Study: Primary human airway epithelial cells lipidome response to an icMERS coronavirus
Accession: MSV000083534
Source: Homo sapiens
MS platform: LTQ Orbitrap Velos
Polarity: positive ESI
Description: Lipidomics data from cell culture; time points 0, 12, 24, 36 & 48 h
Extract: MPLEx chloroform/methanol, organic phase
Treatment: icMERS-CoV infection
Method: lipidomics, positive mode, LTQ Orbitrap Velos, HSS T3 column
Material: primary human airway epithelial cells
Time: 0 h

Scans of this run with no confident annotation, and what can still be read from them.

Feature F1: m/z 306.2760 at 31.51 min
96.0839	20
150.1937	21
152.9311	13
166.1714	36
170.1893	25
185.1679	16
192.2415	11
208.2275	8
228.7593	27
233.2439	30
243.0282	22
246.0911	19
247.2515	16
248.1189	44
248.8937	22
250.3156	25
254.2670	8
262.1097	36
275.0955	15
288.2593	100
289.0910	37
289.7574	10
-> Ion formula probably C18H37NNaO+. Another ion of the same compound would help confirm this. Much of the strong signal is not assigned to this ion.

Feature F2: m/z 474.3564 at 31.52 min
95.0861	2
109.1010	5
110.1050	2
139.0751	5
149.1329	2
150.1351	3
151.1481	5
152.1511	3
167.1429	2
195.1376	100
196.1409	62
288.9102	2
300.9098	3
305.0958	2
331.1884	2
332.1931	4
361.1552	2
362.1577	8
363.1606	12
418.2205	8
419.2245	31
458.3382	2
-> Fragments with one fitting formula: 151.1481 C11H19+, 109.1010 C8H13+. Formula: undetermined. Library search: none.

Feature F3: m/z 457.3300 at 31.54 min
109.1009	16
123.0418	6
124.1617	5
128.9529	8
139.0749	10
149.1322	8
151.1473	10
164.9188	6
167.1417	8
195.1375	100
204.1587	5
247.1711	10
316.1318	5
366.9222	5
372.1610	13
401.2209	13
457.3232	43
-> Fragments with one fitting formula: 151.1473 C11H19+, 149.1322 C11H17+, 109.1009 C8H13+. Formula: undetermined. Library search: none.

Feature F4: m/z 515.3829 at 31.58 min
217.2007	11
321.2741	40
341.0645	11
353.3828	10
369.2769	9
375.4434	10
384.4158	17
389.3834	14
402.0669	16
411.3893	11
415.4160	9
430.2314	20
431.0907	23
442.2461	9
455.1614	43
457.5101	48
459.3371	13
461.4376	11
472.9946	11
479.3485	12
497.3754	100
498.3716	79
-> Ion formula probably C31H51N2O4+. Much of the strong signal is not assigned to this ion.

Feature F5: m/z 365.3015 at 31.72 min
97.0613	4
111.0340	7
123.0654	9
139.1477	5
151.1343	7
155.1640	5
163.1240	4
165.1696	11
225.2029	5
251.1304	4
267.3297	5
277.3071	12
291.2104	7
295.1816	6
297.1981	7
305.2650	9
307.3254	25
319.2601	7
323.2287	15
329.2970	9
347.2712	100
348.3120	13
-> Ion formula probably C21H42NaO3+. Another ion of the same compound would help confirm this. Much of the strong signal is not assigned to this ion.

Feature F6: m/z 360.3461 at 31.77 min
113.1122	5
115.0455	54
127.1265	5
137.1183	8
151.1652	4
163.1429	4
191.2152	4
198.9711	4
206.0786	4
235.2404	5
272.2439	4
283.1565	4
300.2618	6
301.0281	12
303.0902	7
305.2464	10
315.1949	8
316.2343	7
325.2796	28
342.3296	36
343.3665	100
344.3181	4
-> Ion formula probably C21H46NO3+. Much of the strong signal is not assigned to this ion.

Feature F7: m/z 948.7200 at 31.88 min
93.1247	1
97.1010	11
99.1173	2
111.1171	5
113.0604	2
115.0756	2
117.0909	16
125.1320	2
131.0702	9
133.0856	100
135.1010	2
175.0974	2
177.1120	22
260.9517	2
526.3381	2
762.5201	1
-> Tentatively CCCCCCCCCCCCCCCCCCOCCOCCOCCOCCOCCOCCOCCOCCOCCOCCOCCOCCOCCOCCOCCO or a related isomer (C48H98O16, [M+NH4]+).
Peak assignments: 97.1010: C7H13+; 111.1171: C8H15+; 117.0909: C6H13O2+; 131.0702: C6H11O3+; 133.0856: C6H13O3+; 177.1120: C8H17O4+
Possible structures for C48H98O16 [M+NH4]+ (probability): CCCCCCCCCCCCCCCCCCOCCOCCOCCOCCOCCOCCOCCOCCOCCOCCOCCOCCOCCOCCOCCO: 62%; not listed: 38%

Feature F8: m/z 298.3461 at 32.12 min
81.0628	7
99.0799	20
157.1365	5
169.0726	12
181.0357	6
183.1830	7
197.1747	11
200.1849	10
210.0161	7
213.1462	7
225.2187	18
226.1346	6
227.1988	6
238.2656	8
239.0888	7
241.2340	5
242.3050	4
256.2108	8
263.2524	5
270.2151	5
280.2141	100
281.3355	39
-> Ion formula probably C20H44N+. Much of the strong signal is not assigned to this ion.
